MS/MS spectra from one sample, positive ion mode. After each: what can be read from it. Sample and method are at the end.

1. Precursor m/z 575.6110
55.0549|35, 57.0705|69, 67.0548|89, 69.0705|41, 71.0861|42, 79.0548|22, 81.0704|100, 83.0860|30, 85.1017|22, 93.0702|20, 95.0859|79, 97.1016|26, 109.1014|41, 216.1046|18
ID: Tentative composition C40H79O+. Retention time: 849 s.
Peak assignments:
109.1014 C8H13+
97.1016 C7H13+
95.0859 C7H11+
93.0702 C7H9+
85.1017 C6H13+
83.0860 C6H11+
81.0704 C6H9+
79.0548 C6H7+
71.0861 C5H11+
69.0705 C5H9+
67.0548 C5H7+
57.0705 C4H9+
55.0549 C4H7+

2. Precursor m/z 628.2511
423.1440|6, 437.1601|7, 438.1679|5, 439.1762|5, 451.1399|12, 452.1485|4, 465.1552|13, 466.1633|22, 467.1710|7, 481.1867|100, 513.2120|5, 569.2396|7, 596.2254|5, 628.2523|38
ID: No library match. Tentative formulas, best first: C29H43NO12P+ 0.09. Retention time: 971 s.

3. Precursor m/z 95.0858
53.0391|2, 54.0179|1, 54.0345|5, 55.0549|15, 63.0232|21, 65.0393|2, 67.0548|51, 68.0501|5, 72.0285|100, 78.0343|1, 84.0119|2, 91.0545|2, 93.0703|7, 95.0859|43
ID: Tentative composition C7H11+. Possibly formed in the source. Retention time: 837 s.

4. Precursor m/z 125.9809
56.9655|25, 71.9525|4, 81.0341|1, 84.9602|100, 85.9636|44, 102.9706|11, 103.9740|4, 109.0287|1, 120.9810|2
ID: Reads as inorganic or metal-containing ion. Retention time: 92 s.

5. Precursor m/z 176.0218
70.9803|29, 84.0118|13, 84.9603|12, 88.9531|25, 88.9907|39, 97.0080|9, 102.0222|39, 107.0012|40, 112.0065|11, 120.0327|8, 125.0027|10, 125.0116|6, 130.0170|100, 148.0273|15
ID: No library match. Tentative formulas, best first: C4H7N3O3P+ 0.47; C5H7ClN3O2+ 0.12. Precursor loses CO to 148.0273, CH2O2 to 130.0170, CH2O2 + H2O to 112.0065, C2H2O3 to 102.0222. Retention time: 101 s.

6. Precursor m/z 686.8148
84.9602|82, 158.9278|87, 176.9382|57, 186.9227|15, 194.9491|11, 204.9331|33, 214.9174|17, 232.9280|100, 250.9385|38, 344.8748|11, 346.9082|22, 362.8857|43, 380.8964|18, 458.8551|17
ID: Reads as inorganic or metal-containing ion. Retention time: 100 s.

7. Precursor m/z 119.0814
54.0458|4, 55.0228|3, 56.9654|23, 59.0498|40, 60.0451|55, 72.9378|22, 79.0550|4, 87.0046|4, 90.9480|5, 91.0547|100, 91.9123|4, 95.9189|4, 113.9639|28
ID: Tentative composition C4H11N2O2+. Much of the strong signal is not assigned to this ion. Retention time: 267 s.

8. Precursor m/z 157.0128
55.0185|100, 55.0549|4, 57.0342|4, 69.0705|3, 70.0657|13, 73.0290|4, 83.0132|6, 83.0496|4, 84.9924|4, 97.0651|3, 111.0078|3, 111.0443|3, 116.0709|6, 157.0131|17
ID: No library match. Formula: undetermined. By mass alone: 83.0132 C4H3O2+, 55.0185 C3H3O+. Retention time: 126 s.

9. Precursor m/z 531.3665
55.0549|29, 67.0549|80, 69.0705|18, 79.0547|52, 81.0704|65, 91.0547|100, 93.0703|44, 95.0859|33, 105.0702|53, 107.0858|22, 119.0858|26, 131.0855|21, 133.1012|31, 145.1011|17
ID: Likely formula C32H50O6 ([M+H]+, ion C32H51O6+). Retention time: 979 s.
Peak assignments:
145.1011 C11H13+
133.1012 C10H13+
131.0855 C10H11+
119.0858 C9H11+
107.0858 C8H11+
105.0702 C8H9+
95.0859 C7H11+
93.0703 C7H9+
91.0547 C7H7+
81.0704 C6H9+
79.0547 C6H7+
69.0705 C5H9+
67.0549 C5H7+
55.0549 C4H7+

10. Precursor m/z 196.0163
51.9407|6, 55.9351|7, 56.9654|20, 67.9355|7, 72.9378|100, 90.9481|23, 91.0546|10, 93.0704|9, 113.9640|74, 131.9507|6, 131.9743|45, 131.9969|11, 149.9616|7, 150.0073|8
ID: Reads as inorganic or metal-containing ion. Retention time: 268 s.

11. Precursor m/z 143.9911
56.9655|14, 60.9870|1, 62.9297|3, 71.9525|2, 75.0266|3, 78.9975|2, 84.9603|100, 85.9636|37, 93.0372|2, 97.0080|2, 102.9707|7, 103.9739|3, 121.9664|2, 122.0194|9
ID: Reads as inorganic or metal-containing ion. Retention time: 99 s.

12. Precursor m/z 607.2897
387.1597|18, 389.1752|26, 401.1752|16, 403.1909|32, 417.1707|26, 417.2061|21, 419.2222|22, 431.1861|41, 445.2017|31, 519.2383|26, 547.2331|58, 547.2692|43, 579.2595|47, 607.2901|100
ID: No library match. Tentative formulas, best first: C35H43O9+ 0.61. The first would be C35H42O9 as [M+H]+. Under C35H43O9+: assigned ions: 579.2595 C33H39O9+, 547.2692 C33H39O7+, 547.2331 C32H35O8+, 519.2383 C31H35O7+, 445.2017 C28H29O5+, 431.1861 C27H27O5+, 419.2222 C27H31O4+, 417.2061 C27H29O4+, 417.1707 C26H25O5+, 403.1909 C26H27O4+, 401.1752 C26H25O4+, 389.1752 C25H25O4+, 387.1597 C25H23O4+. Precursor loses C2H4 to 579.2595. Retention time: 997 s.

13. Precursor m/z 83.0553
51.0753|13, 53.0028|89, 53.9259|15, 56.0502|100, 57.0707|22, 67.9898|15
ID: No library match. Formula: undetermined. Retention time: 259 s.

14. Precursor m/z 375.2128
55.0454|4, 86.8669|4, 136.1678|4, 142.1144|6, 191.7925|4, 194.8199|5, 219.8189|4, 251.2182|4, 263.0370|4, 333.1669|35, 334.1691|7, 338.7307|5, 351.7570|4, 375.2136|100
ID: Tentative composition C20H32NaO5+. Retention time: 885 s.

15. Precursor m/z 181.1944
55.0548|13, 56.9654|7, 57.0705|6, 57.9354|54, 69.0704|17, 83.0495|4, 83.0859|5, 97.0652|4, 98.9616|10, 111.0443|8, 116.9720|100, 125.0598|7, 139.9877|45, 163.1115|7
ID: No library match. Formula: undetermined. By mass alone: 69.0704 C5H9+, 57.0705 C4H9+, 55.0548 C4H7+. Retention time: 827 s.

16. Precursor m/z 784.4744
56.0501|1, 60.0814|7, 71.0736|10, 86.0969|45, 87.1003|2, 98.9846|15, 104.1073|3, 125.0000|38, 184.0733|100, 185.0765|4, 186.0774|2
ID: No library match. Formula: undetermined. By mass alone: 86.0969 C5H12N+, 60.0814 C3H10N+. Retention time: 773 s.

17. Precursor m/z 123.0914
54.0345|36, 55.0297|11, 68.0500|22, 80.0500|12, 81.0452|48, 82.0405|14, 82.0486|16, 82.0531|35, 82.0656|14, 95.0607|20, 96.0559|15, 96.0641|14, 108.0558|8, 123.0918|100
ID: Likely formula C7H10N2 ([M+H]+, ion C7H11N2+). Retention time: 1001 s.
Peak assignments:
123.0918 C7H11N2+ precursor
95.0607 C5H7N2+ loss of C2H4
82.0656 C5H8N+ loss of C2H3N
81.0452 C4H5N2+ loss of C3H6
80.0500 C5H6N+ loss of C2H5N
68.0500 C4H6N+ loss of C3H5N
55.0297 C2H3N2+ loss of C5H8
54.0345 C3H4N+ loss of C4H7N

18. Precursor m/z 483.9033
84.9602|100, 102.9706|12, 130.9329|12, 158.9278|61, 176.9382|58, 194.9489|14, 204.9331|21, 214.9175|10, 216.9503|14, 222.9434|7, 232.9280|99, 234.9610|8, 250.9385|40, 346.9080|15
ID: Reads as inorganic or metal-containing ion. Retention time: 89 s.

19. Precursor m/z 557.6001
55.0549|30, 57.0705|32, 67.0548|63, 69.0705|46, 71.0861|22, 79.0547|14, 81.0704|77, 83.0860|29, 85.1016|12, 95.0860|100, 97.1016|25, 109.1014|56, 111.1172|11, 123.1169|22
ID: Tentative composition C40H77+. Retention time: 836 s.
Peak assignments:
123.1169 C9H15+
111.1172 C8H15+
109.1014 C8H13+
97.1016 C7H13+
95.0860 C7H11+
85.1016 C6H13+
83.0860 C6H11+
81.0704 C6H9+
79.0547 C6H7+
71.0861 C5H11+
69.0705 C5H9+
67.0548 C5H7+
57.0705 C4H9+
55.0549 C4H7+

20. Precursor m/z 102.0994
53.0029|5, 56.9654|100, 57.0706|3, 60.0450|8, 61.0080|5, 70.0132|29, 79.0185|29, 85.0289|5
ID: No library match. Formula: undetermined. Retention time: 286 s.

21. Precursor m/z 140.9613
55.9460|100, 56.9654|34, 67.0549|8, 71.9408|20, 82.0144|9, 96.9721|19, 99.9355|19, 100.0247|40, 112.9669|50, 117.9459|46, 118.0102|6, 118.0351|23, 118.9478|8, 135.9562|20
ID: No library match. Formula: undetermined. Precursor loses CO to 112.9669, CO2 to 96.9721. Retention time: 93 s.

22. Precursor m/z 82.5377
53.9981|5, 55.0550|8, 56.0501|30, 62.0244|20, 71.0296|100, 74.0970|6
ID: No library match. Formula: undetermined. Retention time: 336 s.

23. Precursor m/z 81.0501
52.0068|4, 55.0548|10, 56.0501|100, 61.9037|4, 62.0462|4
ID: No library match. Formula: undetermined. Retention time: 859 s.

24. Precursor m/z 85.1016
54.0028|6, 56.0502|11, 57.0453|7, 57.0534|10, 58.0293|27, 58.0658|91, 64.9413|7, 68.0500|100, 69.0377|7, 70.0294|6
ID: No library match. Formula: undetermined. Retention time: 853 s.

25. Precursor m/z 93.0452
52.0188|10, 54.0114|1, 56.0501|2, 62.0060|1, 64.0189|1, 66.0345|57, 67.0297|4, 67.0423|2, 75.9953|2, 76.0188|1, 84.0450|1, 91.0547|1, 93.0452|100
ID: Likely formula C5H4N2 ([M+H]+, ion C5H5N2+). Retention time: 1111 s.
Peak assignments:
93.0452 C5H5N2+ precursor
67.0297 C3H3N2+ loss of C2H2
66.0345 C4H4N+ loss of HCN
52.0188 C3H2N+ loss of C2H3N

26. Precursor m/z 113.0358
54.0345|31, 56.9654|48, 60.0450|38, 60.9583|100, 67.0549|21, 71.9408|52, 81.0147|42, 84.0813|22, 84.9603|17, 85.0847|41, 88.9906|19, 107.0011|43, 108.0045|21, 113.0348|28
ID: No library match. Formula: undetermined. By mass alone: 54.0345 C3H4N+. Retention time: 89 s.

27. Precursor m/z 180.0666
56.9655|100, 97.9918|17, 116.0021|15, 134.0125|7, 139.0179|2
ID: Likely calcium adduct ion: CaC6H15NONa+. Retention time: 500 s.

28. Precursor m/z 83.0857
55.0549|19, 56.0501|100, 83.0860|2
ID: Tentative composition C6H11+. This ion alone may not settle the call. Much of the strong signal is not assigned to this ion. Retention time: 810 s.

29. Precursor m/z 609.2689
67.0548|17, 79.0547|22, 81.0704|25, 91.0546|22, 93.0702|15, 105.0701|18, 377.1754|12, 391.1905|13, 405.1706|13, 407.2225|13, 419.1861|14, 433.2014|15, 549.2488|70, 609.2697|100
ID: Tentative composition C34H41O10+. Retention time: 1067 s.
Peak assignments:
609.2697 C34H41O10+ precursor
549.2488 C32H37O8+ loss of C2H4O2
433.2014 C27H29O5+
419.1861 C26H27O5+
407.2225 C26H31O4+
405.1706 C25H25O5+
391.1905 C25H27O4+
377.1754 C24H25O4+
105.0701 C8H9+
93.0702 C7H9+
91.0546 C7H7+
81.0704 C6H9+
79.0547 C6H7+
67.0548 C5H7+

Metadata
Species: Arabidopsis thaliana
Acquired on: Q Exactive
Study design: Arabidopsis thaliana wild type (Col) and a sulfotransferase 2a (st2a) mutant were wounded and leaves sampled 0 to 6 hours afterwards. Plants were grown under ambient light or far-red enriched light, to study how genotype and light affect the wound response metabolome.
Extract: methanol-water (1:1)
Method: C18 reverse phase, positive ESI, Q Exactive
Genotype: sulfotransferase 2a mutant
Setting: far-red enriched light
Material: leaves
Time: 0 h after wounding
Treatment: wounding
Dataset: Athaliana WT mutant 0-6h positive mode
